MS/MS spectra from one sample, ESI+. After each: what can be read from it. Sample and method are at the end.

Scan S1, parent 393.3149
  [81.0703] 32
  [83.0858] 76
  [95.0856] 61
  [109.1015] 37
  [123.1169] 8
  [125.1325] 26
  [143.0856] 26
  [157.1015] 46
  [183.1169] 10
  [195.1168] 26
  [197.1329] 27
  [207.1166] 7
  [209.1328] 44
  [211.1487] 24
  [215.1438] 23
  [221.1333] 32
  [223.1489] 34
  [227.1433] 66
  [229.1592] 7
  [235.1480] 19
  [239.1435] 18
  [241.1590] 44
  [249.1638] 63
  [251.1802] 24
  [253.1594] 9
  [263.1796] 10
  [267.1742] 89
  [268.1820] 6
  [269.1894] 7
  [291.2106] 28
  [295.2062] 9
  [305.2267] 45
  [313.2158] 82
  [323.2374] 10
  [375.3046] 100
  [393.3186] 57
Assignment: Neutral losses: H2O to 375.3046. By mass alone: 157.1015 C12H13+, 143.0856 C11H11+, 125.1325 C9H17+, 123.1169 C9H15+, 109.1015 C8H13+, 95.0856 C7H11+, 83.0858 C6H11+, 81.0703 C6H9+. No confident formula. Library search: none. Observed at 1142 s.

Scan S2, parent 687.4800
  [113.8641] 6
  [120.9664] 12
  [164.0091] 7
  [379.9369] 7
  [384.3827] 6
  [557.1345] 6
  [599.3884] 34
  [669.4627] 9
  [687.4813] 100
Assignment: Ion formula probably C35H70NNaO8P+. What was isolated is the M+1 isotope of that ion. Observed at 1180 s.

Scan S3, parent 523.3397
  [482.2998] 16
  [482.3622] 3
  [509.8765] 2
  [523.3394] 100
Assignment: [M+Na]+ of C31H48O5, probably Tisocalcitate, C=C1C(=CC=C2CCCC3(C)C2CCC3C(C)C=CC(O)C(C)(C)C(=O)OC(C)C)CC(O)CC1O. Observed at 1116 s.
Peaks:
- 482.2998 C28H43NaO5+•
- 523.3394 C31H48NaO5+ precursor
Possible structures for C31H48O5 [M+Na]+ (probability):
- Tisocalcitate, C=C1C(=CC=C2CCCC3(C)C2CCC3C(C)C=CC(O)C(C)(C)C(=O)OC(C)C)CC(O)CC1O 0.79
- other 0.21

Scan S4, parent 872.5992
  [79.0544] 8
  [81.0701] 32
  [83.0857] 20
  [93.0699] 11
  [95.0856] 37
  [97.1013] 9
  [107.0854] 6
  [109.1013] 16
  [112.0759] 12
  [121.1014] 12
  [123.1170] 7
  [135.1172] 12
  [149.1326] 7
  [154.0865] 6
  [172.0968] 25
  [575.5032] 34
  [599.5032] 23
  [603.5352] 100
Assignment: Ion C47H87NO11P+, likely [M+H]+ of C47H86NO11P; structure open. Observed at 1123 s.
Peaks:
- 79.0544 C6H7+
- 81.0701 C6H9+
- 83.0857 C6H11+
- 93.0699 C7H9+
- 95.0856 C7H11+
- 97.1013 C7H13+
- 107.0854 C8H11+
- 109.1013 C8H13+
- 112.0759 C6H10NO+
- 121.1014 C9H13+
- 123.1170 C9H15+
- 135.1172 C10H15+
- 149.1326 C11H17+
- 154.0865 C8H12NO2+
- 172.0968 C8H14NO3+
- 575.5032 C37H67O4+
- 599.5032 C39H67O4+
- 603.5352 C39H71O4+

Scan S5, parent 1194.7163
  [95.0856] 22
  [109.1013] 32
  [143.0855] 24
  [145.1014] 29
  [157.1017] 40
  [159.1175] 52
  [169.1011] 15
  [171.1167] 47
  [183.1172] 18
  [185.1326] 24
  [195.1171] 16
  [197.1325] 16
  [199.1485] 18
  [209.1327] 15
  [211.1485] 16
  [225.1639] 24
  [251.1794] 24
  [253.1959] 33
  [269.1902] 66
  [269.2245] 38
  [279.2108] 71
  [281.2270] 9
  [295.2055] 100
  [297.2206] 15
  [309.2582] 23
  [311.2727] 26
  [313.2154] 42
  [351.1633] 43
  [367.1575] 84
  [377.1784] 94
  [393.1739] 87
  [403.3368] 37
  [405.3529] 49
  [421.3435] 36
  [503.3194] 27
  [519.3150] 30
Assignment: By mass alone: 171.1167 C13H15+, 169.1011 C13H13+, 159.1175 C12H15+, 157.1017 C12H13+, 145.1014 C11H13+, 143.0855 C11H11+, 109.1013 C8H13+, 95.0856 C7H11+. No confident formula. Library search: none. Observed at 1125 s.

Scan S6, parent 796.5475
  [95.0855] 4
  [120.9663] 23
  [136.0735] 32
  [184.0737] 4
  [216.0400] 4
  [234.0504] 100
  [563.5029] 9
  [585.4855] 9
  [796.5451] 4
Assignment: Ion formula probably C42H80NNaO9P+. Observed at 1120 s.
Peaks:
- 136.0735 C6H11NNaO+
- 216.0400 C6H12NNaO4P+
- 234.0504 C6H14NNaO5P+
- 585.4855 C36H66NaO4+
- 796.5451 C42H80NNaO9P+ precursor

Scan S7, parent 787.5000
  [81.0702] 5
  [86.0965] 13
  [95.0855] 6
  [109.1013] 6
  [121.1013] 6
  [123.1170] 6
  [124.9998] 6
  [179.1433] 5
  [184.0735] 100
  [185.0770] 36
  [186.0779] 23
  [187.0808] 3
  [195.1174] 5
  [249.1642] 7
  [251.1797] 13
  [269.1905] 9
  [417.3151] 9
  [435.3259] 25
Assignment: By mass alone: 123.1170 C9H15+, 121.1013 C9H13+, 109.1013 C8H13+, 95.0855 C7H11+, 86.0965 C5H12N+. No confident formula. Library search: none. Observed at 1111 s.

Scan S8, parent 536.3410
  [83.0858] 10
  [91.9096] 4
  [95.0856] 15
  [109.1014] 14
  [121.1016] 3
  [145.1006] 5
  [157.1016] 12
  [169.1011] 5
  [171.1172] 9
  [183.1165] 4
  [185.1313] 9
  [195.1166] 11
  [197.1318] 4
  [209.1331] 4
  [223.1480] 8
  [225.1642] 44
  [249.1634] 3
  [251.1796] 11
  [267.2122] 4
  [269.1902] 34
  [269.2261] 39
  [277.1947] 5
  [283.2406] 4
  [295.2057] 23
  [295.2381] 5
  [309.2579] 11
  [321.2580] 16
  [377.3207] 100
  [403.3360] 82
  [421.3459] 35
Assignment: By mass alone: 171.1172 C13H15+, 157.1016 C12H13+, 145.1006 C11H13+, 109.1014 C8H13+, 95.0856 C7H11+, 83.0858 C6H11+. No confident formula. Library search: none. Observed at 1126 s.

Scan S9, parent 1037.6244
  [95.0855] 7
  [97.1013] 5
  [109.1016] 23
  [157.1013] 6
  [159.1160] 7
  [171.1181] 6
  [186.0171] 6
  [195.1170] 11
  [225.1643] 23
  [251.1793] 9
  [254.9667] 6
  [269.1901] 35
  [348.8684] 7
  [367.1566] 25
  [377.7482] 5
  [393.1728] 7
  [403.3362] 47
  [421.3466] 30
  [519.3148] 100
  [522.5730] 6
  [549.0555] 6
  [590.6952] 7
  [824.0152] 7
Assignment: The ion at 519.3148 would be the monomer if this is a proton-bound dimer. By mass alone: 157.1013 C12H13+, 109.1016 C8H13+, 97.1013 C7H13+, 95.0855 C7H11+. No confident formula. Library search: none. Observed at 1129 s.

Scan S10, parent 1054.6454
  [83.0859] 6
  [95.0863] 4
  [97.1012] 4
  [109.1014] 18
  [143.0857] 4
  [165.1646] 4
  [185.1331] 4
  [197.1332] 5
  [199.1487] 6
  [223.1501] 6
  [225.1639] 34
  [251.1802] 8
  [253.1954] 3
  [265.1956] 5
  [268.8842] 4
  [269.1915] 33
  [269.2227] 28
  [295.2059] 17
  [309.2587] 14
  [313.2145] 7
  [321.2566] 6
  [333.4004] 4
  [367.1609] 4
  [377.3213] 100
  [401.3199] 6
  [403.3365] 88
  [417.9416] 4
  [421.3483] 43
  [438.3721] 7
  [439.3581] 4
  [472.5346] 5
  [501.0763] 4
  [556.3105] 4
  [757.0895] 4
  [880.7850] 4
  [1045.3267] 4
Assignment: By mass alone: 109.1014 C8H13+, 83.0859 C6H11+. No confident formula. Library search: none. Observed at 1128 s.

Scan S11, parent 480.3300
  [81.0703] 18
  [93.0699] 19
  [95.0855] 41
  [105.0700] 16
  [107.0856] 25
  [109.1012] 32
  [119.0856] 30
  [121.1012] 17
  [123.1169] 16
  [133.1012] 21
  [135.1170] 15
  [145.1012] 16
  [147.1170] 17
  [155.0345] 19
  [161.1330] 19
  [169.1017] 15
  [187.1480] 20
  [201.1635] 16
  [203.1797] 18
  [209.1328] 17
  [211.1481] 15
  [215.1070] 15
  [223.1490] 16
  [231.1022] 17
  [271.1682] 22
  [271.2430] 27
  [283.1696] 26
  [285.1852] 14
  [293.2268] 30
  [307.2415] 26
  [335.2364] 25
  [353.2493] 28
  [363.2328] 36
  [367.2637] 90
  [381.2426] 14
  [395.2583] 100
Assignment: By mass alone: 169.1017 C13H13+, 161.1330 C12H17+, 155.0345 C7H7O4+, 147.1170 C11H15+, 145.1012 C11H13+, 135.1170 C10H15+, 133.1012 C10H13+, 123.1169 C9H15+, 121.1012 C9H13+, 119.0856 C9H11+, 109.1012 C8H13+, 107.0856 C8H11+, 105.0700 C8H9+, 95.0855 C7H11+, 93.0699 C7H9+, 81.0703 C6H9+. No confident formula. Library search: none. Observed at 1115 s.

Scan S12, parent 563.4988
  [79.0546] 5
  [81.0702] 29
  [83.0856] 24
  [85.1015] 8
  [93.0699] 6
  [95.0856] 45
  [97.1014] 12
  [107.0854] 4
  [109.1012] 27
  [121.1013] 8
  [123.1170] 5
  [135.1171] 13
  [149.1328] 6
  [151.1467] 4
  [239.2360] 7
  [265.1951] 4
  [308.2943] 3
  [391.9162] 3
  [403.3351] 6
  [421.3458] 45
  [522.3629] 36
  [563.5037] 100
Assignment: By mass alone: 149.1328 C11H17+, 135.1171 C10H15+, 123.1170 C9H15+, 121.1013 C9H13+, 109.1012 C8H13+, 107.0854 C8H11+, 97.1014 C7H13+, 95.0856 C7H11+, 93.0699 C7H9+, 85.1015 C6H13+, 83.0856 C6H11+, 81.0702 C6H9+, 79.0546 C6H7+. No confident formula. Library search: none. Observed at 1190 s.

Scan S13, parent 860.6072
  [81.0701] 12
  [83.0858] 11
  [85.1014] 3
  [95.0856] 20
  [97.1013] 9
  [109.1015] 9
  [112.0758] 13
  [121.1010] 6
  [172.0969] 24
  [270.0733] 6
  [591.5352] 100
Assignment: By mass alone: 172.0969 C8H14NO3+, 121.1010 C9H13+, 112.0758 C6H10NO+, 109.1015 C8H13+, 97.1013 C7H13+, 95.0856 C7H11+, 83.0858 C6H11+, 81.0701 C6H9+. No confident formula. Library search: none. Observed at 1197 s.

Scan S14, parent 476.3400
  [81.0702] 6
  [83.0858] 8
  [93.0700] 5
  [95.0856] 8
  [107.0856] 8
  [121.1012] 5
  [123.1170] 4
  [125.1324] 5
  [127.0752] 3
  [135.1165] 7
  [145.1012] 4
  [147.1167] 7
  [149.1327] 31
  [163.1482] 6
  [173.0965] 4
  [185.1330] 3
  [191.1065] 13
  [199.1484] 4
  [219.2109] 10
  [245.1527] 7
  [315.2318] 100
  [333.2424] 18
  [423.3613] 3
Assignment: [M+NH4]+ of C28H42O5; a weak lead is Chaxine B, CC(C)C(C)C=CC(C)C1CCC2C(=CC(=O)OC3(C)CCC(O)CC3=O)C(=O)CCC21C or something close to it. Observed at 1120 s.
Peaks:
- 81.0702 C6H9+
- 83.0858 C6H11+
- 93.0700 C7H9+
- 95.0856 C7H11+
- 107.0856 C8H11+
- 121.1012 C9H13+
- 125.1324 C9H17+
- 135.1165 C10H15+
- 145.1012 C11H13+
- 147.1167 C11H15+
- 149.1327 C11H17+
- 163.1482 C12H19+
- 173.0965 C12H13O+
- 191.1065 C12H15O2+
- 219.2109 C16H27+
- 245.1527 C16H21O2+
- 315.2318 C21H31O2+
- 333.2424 C21H33O3+
Possible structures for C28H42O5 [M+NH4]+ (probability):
- Chaxine B, CC(C)C(C)C=CC(C)C1CCC2C(=CC(=O)OC3(C)CCC(O)CC3=O)C(=O)CCC21C 0.41
- CC(C)C(C)C=CC(C)C1CCC2C(=CC(=O)OC3CCC(C)(O)C(=O)C3)C(=O)CCC21C 0.06
- other 0.53

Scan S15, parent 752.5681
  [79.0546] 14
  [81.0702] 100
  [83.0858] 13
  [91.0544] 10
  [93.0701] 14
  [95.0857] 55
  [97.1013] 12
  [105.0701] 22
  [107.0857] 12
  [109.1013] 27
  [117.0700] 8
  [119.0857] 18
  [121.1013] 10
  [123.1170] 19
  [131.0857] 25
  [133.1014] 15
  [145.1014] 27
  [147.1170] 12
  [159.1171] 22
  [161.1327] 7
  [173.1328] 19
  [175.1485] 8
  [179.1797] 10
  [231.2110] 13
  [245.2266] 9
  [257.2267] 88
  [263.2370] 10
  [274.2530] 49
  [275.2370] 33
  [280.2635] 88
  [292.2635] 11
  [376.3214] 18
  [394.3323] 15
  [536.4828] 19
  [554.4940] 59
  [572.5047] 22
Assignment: Probably HexCer 37:4;O3, C43H77NO9, as [M+H]+. Observed at 1230 s.
Peaks:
- 79.0546 C6H7+
- 81.0702 C6H9+
- 83.0858 C6H11+
- 91.0544 C7H7+
- 93.0701 C7H9+
- 95.0857 C7H11+
- 97.1013 C7H13+
- 105.0701 C8H9+
- 107.0857 C8H11+
- 109.1013 C8H13+
- 117.0700 C9H9+
- 119.0857 C9H11+
- 121.1013 C9H13+
- 123.1170 C9H15+
- 131.0857 C10H11+
- 133.1014 C10H13+
- 145.1014 C11H13+
- 147.1170 C11H15+
- 159.1171 C12H15+
- 161.1327 C12H17+
- 173.1328 C13H17+
- 175.1485 C13H19+
- 179.1797 C13H23+
- 231.2110 C17H27+
- 245.2266 C18H29+
- 257.2267 C19H29+
- 263.2370 C18H31O+
- 274.2530 C19H32N+
- 275.2370 C19H31O+
- 280.2635 C18H34NO+
- 292.2635 C19H34NO+
- 376.3214 C24H42NO2+
- 394.3323 C24H44NO3+
- 554.4940 C37H64NO2+
- 572.5047 C37H66NO3+

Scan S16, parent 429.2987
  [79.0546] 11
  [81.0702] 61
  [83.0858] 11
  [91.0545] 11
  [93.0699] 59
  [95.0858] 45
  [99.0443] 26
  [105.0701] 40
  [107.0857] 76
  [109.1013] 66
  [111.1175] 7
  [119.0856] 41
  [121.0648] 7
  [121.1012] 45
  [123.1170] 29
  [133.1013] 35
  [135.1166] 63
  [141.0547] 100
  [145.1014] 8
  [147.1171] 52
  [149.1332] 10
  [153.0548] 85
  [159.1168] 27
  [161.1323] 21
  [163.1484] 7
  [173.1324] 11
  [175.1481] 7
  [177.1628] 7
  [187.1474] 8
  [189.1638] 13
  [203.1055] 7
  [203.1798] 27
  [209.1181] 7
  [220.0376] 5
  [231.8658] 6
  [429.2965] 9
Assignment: By mass alone: 173.1324 C13H17+, 163.1484 C12H19+, 161.1323 C12H17+, 159.1168 C12H15+, 153.0548 C8H9O3+, 149.1332 C11H17+, 147.1171 C11H15+, 145.1014 C11H13+, 141.0547 C7H9O3+, 135.1166 C10H15+, 133.1013 C10H13+, 123.1170 C9H15+, 121.1012 C9H13+, 121.0648 C8H9O+, 119.0856 C9H11+, 111.1175 C8H15+, 109.1013 C8H13+, 107.0857 C8H11+, 105.0701 C8H9+, 99.0443 C5H7O2+, 95.0858 C7H11+, 93.0699 C7H9+, 91.0545 C7H7+, 83.0858 C6H11+, 81.0702 C6H9+, 79.0546 C6H7+. Ranked ion formulas (unconfirmed): C27H41O4+, score 0.44. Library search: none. Observed at 1184 s.

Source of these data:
Organism or sample type: Fusarium culmorum
MS platform: Q-Exactive
Preparation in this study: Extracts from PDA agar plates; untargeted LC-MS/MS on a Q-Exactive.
Medium: PDA agar
Treatment: monoculture
Project: Fusarium - Serratia Interaction
Keywords: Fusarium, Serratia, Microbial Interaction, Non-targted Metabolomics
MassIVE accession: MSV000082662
